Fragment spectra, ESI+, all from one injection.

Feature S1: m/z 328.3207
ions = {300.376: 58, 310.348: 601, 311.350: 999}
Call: Composition C20H42NO2+; not identified further. Some main peaks are unassigned, so the spectrum may be mixed. Eluted at 27.9 min.

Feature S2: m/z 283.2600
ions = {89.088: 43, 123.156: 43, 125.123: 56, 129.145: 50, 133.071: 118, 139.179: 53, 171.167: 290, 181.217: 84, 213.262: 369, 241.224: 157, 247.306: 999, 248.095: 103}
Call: Composition C18H35O2+; not identified further. A better scan would help confirm this. Some main peaks are unassigned, so the spectrum may be mixed. Eluted at 28.0 min.

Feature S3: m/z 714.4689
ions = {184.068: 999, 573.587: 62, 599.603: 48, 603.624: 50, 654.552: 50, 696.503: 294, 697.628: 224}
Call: Ion formula probably C38H69NO9P+. Eluted at 28.1 min.

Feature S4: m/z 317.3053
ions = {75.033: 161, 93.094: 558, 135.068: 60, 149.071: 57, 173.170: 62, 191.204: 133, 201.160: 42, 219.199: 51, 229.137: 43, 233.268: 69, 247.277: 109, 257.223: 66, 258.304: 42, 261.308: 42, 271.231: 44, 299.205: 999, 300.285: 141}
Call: Ion formula probably C19H41O3+. A better scan would help confirm this. Some main peaks are unassigned, so the spectrum may be mixed. Eluted at 28.6 min.

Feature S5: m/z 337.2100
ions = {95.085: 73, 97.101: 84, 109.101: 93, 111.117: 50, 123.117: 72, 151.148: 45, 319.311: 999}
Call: Small ions: 123.117 C9H15+, 109.101 C8H13+, 97.101 C7H13+, 95.085 C7H11+. No confident formula. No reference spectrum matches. Eluted at 28.7 min.

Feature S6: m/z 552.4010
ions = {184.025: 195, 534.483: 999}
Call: Ion formula probably C28H59NO7P+. Some main peaks are unassigned, so the spectrum may be mixed. Eluted at 28.8 min.

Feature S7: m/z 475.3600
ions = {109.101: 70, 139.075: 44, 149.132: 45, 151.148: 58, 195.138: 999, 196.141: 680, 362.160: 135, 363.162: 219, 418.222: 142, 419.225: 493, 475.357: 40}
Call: Small ions: 151.148 C11H19+, 109.101 C8H13+. No confident formula. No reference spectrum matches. Eluted at 28.8 min.

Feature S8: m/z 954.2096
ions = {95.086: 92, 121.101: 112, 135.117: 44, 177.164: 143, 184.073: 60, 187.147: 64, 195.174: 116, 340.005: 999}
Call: Small ions: 121.101 C9H13+, 95.086 C7H11+. No confident formula. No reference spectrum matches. Eluted at 28.9 min.

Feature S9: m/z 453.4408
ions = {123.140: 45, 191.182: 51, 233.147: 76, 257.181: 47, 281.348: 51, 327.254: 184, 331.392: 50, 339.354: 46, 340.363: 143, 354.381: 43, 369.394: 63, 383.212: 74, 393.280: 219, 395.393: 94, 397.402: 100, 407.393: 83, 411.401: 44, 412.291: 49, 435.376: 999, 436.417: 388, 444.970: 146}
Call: Ion formula probably C28H57N2O2+. Another ion of the same compound would help confirm this. Eluted at 29.4 min.

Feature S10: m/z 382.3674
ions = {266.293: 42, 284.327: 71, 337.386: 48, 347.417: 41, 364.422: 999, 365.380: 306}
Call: Composition C24H48NO2+; not identified further. A better scan would help confirm this. Eluted at 30.1 min.

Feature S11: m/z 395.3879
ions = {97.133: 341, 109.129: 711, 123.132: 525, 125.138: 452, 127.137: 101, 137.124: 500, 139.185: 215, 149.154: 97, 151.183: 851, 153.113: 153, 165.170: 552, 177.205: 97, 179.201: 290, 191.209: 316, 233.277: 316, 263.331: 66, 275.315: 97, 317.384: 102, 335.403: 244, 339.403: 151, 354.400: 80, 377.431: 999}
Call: Composition C26H51O2+; not identified further. A better scan would help confirm this. Some main peaks are unassigned, so the spectrum may be mixed. Eluted at 30.2 min.

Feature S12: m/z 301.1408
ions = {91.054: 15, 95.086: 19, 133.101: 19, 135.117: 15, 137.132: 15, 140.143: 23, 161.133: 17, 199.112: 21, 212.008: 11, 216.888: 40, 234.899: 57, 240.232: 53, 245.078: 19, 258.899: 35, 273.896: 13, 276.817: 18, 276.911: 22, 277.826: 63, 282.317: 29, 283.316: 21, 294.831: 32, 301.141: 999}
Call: Losses from the precursor: C4H8 to 245.078. Small ions: 161.133 C12H17+, 140.143 C9H18N+, 137.132 C10H17+, 135.117 C10H15+, 133.101 C10H13+, 95.086 C7H11+, 91.054 C7H7+. Commonly read as 91.054 (benzyl or tropylium), though other structures fit. No confident formula. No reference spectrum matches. Eluted at 30.2 min.

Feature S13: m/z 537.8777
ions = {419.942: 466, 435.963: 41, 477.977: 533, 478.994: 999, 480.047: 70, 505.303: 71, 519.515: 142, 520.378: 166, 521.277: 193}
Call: Likely inorganic or metal-containing ion. A better scan would help confirm this. Eluted at 30.3 min.

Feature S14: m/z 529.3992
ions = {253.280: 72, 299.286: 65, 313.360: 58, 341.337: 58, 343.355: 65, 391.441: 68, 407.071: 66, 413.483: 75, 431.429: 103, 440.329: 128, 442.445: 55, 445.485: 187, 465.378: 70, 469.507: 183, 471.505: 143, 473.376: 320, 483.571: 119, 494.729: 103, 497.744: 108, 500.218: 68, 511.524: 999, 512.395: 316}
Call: Composition C32H53N2O4+; not identified further. Another ion of the same compound would help confirm this. Eluted at 30.9 min.

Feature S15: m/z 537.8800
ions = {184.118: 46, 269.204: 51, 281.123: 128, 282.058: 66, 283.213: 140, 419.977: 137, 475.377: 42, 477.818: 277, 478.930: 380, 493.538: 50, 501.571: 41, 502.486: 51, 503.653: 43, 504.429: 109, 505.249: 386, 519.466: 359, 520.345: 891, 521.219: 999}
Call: Likely inorganic or metal-containing ion. A better scan would help confirm this. Eluted at 31.4 min.

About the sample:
Species: Mus musculus; MERS coronavirus
Instrument: LTQ Orbitrap Velos
Time: day 4
Strain: C57BL/6J-hDPP4
Material: lung
Method: lipidomics LC-MS/MS positive mode, LTQ Orbitrap Velos, HSS T3
Treatment: icMERS-CoV MA1 infection, 5x10^6 pfu
Dose: 5x10^6 pfu
Dataset: Mouse lung lipidome response to an icMERS coronavirus MM001
MassIVE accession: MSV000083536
